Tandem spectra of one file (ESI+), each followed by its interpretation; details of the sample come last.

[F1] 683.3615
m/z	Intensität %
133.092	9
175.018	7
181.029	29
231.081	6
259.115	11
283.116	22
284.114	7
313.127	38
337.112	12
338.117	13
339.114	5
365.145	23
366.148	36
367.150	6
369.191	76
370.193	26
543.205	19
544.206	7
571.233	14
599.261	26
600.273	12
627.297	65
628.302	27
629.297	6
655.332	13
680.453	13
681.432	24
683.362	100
Mass differences fit C2H4 to 655.332, C4H8 to 627.297. It comes off at 8.4 min.

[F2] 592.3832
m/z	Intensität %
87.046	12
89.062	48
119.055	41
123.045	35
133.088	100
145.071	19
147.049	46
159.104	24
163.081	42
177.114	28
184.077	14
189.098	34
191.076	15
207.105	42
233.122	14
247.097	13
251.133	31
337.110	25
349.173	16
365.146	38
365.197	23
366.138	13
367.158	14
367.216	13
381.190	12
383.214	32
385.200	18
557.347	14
Mass differences fit H2O + NH3 to 557.347. Fragments with one fitting formula: 89.062 C4H9O2+, 87.046 C4H7O2+. Commonly read as 89.062 (polyethylene glycol unit), though other structures fit. It comes off at 4.2 min.

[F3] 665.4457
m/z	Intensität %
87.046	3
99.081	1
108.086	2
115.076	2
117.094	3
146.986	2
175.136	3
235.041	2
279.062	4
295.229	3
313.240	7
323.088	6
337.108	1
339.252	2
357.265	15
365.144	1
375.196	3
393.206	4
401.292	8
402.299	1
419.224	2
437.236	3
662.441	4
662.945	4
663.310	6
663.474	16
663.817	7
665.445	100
Fragments with one fitting formula: 87.046 C4H7O2+. It comes off at 9.2 min.

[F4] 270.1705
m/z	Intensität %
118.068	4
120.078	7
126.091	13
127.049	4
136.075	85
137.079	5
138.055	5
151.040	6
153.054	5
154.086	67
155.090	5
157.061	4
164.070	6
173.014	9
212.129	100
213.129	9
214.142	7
Tentative formulas, best first: C14H24NO4+ 0.66. The first would be C14H23NO4 as [M+H]+. Assuming C14H24NO4+: peaks explained: 212.129 C11H18NO3+, 154.086 C8H12NO2+, 153.054 C8H9O3+, 138.055 C7H8NO2+, 136.075 C8H10NO+, 126.091 C7H12NO+, 118.068 C8H8N+. It comes off at 0.5 min.

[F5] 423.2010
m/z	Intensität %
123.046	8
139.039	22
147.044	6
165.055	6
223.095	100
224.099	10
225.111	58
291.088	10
Best ion formula, uncertain: C20H32NaO8+. Likely class: Macrolides and analogues. Estimated probability 0.86. It comes off at 1.7 min.
Fragment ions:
123.046 C7H7O2+
223.095 C10H16NaO4+
291.088 C13H16NaO6+

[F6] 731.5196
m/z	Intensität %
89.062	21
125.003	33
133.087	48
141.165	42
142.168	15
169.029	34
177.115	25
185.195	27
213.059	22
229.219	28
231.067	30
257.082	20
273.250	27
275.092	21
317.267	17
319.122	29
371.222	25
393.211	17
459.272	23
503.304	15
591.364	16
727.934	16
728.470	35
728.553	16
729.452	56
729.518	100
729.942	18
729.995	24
Fragments with one fitting formula: 141.165 C10H21+, 89.062 C4H9O2+. Commonly read as 89.062 (polyethylene glycol unit), though other structures fit. It comes off at 8.7 min.

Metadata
Source: Homo sapiens
Acquired on: maXis
Preparation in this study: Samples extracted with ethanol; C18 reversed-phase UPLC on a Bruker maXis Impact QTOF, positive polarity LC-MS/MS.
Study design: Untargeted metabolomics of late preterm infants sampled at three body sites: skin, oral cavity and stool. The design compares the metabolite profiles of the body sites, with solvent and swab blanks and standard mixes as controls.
Clinical group: healthy late preterm infant
Method: C18 RP-UPLC maXis Impact positive mode
Material: skin swab
Repository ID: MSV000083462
